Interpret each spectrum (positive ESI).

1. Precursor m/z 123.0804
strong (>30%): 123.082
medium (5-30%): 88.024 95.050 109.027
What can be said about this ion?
Likely formula C8H10O ([M+H]+, ion C8H11O+). Elutes at 114 s.

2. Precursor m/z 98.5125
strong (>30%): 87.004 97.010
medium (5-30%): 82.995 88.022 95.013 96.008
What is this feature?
Unknown. Elutes at 374 s.

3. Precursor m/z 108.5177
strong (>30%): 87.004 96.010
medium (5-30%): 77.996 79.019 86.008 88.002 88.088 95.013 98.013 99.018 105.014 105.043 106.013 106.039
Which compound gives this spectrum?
No annotation. Elutes at 398 s.

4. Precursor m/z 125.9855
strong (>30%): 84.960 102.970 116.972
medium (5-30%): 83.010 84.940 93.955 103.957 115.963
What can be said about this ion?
Reads as inorganic or metal-containing ion. Confidence 0.80. Elutes at 427 s.

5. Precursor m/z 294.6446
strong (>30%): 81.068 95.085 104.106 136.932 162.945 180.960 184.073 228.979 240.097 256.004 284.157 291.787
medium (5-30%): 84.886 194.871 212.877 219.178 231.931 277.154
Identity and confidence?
No confident match or formula. Elutes at 471 s.

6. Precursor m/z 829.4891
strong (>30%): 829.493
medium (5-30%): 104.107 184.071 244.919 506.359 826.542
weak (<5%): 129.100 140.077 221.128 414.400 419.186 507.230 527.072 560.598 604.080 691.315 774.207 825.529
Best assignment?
Not annotated. Elutes at 520 s.

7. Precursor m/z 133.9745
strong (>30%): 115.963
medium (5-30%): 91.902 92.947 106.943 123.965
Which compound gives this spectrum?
Reads as inorganic or metal-containing ion. Confidence 0.65. Elutes at 551 s.

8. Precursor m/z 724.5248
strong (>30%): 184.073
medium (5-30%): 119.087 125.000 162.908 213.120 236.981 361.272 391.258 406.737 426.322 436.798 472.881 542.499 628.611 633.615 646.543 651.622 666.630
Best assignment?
Ion formula probably C41H75NO7P+. Confidence 0.58. Elutes at 581 s.
Peak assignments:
- 125.000 C2H6O4P+
- 184.073 C5H15NO4P+
- 361.272 C23H37O3+

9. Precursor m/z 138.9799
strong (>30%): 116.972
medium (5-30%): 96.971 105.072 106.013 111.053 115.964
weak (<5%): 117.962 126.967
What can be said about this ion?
Reads as inorganic or metal-containing ion. Confidence 0.80. Elutes at 633 s.

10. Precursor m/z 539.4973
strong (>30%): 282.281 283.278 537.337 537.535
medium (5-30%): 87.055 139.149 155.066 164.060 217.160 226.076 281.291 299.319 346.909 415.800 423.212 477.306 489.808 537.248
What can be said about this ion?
No annotation. Elutes at 845 s.

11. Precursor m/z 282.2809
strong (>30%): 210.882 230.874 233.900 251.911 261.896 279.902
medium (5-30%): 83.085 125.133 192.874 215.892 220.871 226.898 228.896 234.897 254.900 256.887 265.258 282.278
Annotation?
Not annotated. Elutes at 856 s.

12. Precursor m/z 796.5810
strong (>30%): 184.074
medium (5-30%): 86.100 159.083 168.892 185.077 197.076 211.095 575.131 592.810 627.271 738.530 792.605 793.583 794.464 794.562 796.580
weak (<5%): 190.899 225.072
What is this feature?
Ion formula probably C45H83NO8P+. A better scan would help confirm this. Confidence 0.77. Elutes at 865 s.
Peak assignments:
- 184.074 C5H15NO4P+
- 796.580 precursor

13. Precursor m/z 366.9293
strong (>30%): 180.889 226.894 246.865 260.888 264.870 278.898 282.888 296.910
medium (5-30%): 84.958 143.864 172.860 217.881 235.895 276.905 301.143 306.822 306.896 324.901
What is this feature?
Reads as inorganic or metal-containing ion. Confidence 0.65. Elutes at 899 s.

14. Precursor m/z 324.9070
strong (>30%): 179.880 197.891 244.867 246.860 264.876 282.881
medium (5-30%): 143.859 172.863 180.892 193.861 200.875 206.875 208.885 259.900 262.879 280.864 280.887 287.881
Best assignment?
Reads as inorganic or metal-containing ion. Confidence 0.65. Elutes at 900 s.

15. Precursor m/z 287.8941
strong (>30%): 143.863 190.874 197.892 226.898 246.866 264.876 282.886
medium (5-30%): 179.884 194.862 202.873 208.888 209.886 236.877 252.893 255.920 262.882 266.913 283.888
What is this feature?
Reads as inorganic or metal-containing ion. Confidence 0.65. Elutes at 902 s.

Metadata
Source: Homo sapiens
Instrument: maXis 4G
Preparation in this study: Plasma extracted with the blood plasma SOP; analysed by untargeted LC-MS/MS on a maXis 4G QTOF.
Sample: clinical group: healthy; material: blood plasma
Title: Nobel twin study blood plasma
Tags: blood, serum, twins, NAFLD, Cirrhosis
